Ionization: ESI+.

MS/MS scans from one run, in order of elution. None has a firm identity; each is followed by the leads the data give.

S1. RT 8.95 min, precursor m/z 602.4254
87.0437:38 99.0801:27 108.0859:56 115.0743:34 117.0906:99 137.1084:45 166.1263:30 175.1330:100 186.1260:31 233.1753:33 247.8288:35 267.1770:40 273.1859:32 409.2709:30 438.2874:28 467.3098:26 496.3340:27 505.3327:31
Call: By mass alone: 117.0906 C6H13O2+, 99.0801 C6H11O+, 87.0437 C4H7O2+. Formula: undetermined. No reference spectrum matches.

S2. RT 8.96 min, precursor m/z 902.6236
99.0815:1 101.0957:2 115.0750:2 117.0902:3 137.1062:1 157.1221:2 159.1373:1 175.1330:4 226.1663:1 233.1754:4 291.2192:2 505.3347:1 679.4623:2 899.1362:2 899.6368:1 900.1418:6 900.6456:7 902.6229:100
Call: By mass alone: 157.1221 C9H17O2+, 115.0750 C6H11O2+, 101.0957 C6H13O+. Formula: undetermined. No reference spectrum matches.

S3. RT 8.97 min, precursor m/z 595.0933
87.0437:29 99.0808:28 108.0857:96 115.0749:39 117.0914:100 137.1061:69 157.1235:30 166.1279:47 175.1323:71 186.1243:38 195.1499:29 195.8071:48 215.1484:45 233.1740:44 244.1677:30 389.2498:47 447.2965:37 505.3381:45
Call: By mass alone: 117.0914 C6H13O2+, 99.0808 C6H11O+, 87.0437 C4H7O2+. Formula: undetermined. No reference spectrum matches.

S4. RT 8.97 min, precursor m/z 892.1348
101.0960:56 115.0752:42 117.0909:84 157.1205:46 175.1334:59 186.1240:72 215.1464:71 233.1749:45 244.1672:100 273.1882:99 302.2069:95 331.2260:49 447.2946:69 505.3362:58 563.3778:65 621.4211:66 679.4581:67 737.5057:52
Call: By mass alone: 117.0909 C6H13O2+, 115.0752 C6H11O2+, 101.0960 C6H13O+. Formula: undetermined. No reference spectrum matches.

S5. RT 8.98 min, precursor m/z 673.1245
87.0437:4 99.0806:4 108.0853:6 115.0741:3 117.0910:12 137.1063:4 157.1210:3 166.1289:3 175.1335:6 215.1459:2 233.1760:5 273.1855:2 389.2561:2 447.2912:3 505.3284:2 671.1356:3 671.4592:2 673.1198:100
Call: By mass alone: 117.0910 C6H13O2+, 99.0806 C6H11O+, 87.0437 C4H7O2+. Formula: undetermined. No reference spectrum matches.

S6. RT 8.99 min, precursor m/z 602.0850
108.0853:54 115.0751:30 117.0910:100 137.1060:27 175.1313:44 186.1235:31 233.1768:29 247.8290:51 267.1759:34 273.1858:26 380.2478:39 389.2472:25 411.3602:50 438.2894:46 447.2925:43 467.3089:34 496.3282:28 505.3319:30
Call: By mass alone: 117.0910 C6H13O2+, 115.0751 C6H11O2+. Formula: undetermined. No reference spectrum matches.

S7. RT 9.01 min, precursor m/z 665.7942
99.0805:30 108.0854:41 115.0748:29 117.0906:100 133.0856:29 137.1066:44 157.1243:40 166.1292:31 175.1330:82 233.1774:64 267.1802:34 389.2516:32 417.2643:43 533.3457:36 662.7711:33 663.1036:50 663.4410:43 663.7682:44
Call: By mass alone: 137.1066 C8H13N2+, 133.0856 C6H13O3+, 117.0906 C6H13O2+, 99.0805 C6H11O+. Formula: undetermined. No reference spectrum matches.

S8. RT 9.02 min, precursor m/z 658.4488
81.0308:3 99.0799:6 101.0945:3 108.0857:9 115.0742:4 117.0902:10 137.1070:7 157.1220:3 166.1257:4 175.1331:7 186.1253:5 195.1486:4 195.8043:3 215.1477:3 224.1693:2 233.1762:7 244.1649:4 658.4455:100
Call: By mass alone: 157.1220 C9H17O2+, 137.1070 C8H13N2+. Formula: undetermined. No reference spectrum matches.

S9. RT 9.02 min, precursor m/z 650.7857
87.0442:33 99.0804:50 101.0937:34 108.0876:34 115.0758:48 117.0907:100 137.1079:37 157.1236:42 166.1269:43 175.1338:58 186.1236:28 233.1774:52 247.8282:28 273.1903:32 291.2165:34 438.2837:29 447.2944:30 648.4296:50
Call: By mass alone: 117.0907 C6H13O2+, 115.0758 C6H11O2+, 99.0804 C6H11O+, 87.0442 C4H7O2+. Formula: undetermined. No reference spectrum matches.

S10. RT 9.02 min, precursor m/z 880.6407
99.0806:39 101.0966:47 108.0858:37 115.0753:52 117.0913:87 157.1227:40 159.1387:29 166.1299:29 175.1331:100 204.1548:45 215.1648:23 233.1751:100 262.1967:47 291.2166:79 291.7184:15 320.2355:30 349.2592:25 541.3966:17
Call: By mass alone: 157.1227 C9H17O2+, 117.0913 C6H13O2+, 115.0753 C6H11O2+, 101.0966 C6H13O+, 99.0806 C6H11O+. Formula: undetermined. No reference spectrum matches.

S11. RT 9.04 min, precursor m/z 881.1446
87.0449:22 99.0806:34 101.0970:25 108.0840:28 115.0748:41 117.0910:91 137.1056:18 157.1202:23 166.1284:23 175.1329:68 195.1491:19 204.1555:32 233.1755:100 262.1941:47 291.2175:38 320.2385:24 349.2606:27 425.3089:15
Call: By mass alone: 117.0910 C6H13O2+, 99.0806 C6H11O+. Formula: undetermined. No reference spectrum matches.

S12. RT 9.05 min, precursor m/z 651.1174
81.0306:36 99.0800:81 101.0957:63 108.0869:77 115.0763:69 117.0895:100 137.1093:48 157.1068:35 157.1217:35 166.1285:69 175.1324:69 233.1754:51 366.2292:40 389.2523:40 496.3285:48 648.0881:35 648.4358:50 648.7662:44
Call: By mass alone: 101.0957 C6H13O+. Formula: undetermined. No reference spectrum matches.

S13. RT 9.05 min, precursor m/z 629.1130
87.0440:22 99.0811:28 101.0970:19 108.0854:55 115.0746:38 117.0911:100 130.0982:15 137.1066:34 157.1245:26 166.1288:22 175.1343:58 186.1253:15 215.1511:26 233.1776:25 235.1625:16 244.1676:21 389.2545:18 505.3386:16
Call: By mass alone: 137.1066 C8H13N2+, 117.0911 C6H13O2+, 87.0440 C4H7O2+. Formula: undetermined. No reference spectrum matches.

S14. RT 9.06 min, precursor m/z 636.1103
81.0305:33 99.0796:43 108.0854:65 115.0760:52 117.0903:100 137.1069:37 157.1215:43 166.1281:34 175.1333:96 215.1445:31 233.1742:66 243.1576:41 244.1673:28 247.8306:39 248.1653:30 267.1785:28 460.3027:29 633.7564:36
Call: By mass alone: 137.1069 C8H13N2+. Formula: undetermined. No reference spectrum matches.

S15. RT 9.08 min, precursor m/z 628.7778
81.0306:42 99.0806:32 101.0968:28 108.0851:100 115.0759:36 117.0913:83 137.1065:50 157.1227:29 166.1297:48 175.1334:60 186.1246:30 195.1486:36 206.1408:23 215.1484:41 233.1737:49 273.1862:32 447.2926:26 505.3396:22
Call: By mass alone: 157.1227 C9H17O2+, 137.1065 C8H13N2+, 117.0913 C6H13O2+, 99.0806 C6H11O+. Formula: undetermined. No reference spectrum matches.

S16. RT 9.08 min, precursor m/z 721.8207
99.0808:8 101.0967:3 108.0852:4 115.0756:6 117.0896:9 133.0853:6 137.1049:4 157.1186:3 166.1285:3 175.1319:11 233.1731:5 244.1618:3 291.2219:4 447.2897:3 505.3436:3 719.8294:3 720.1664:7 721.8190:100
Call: By mass alone: 115.0756 C6H11O2+, 99.0808 C6H11O+. Formula: undetermined. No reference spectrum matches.

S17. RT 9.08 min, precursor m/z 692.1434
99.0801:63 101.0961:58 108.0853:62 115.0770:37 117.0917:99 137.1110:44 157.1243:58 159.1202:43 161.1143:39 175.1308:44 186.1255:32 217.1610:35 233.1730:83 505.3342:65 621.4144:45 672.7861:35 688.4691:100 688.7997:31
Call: By mass alone: 101.0961 C6H13O+, 99.0801 C6H11O+. Formula: undetermined. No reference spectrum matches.

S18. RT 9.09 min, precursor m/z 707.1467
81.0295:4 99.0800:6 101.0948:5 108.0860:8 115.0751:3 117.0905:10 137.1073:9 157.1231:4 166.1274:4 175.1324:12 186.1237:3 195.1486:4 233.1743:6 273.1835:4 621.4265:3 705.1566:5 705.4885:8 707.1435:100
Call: By mass alone: 137.1073 C8H13N2+, 115.0751 C6H11O2+. Formula: undetermined. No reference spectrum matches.

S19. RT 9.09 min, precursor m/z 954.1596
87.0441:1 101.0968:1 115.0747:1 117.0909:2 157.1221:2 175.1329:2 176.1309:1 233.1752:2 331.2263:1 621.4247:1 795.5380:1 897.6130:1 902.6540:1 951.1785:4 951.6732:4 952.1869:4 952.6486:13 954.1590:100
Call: By mass alone: 157.1221 C9H17O2+, 117.0909 C6H13O2+, 87.0441 C4H7O2+. Formula: undetermined. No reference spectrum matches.

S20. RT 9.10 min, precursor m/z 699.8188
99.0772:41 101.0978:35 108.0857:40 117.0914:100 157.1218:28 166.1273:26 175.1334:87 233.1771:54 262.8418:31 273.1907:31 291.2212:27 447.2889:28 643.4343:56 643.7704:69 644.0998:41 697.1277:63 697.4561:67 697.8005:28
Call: By mass alone: 117.0914 C6H13O2+. Formula: undetermined. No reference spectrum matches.

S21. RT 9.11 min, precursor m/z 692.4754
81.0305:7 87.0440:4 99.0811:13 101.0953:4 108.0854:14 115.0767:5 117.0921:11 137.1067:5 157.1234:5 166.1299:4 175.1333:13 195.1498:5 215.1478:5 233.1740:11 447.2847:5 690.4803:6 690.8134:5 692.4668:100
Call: By mass alone: 137.1067 C8H13N2+, 87.0440 C4H7O2+. Formula: undetermined. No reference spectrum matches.

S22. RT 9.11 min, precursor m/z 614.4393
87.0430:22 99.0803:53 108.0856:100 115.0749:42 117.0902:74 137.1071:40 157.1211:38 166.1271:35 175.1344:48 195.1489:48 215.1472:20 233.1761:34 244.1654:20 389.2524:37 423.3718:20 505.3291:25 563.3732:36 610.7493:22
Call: By mass alone: 137.1071 C8H13N2+, 99.0803 C6H11O+. Formula: undetermined. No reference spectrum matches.

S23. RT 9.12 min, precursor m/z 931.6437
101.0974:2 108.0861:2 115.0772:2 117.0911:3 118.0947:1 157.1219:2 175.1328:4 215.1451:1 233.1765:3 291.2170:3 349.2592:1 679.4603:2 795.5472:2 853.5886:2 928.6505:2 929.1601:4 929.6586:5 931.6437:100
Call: By mass alone: 157.1219 C9H17O2+, 117.0911 C6H13O2+. Formula: undetermined. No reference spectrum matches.

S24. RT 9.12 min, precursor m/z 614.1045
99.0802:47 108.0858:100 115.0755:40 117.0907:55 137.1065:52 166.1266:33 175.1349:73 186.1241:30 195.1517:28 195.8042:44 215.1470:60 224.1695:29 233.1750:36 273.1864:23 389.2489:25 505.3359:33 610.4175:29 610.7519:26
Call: By mass alone: 137.1065 C8H13N2+, 117.0907 C6H13O2+, 115.0755 C6H11O2+, 99.0802 C6H11O+. Formula: undetermined. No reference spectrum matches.

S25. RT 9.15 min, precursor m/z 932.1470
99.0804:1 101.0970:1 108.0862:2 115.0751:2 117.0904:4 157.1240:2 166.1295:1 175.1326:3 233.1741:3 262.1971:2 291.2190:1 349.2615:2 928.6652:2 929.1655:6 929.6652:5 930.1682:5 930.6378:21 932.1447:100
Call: By mass alone: 115.0751 C6H11O2+, 99.0804 C6H11O+. Formula: undetermined. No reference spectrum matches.
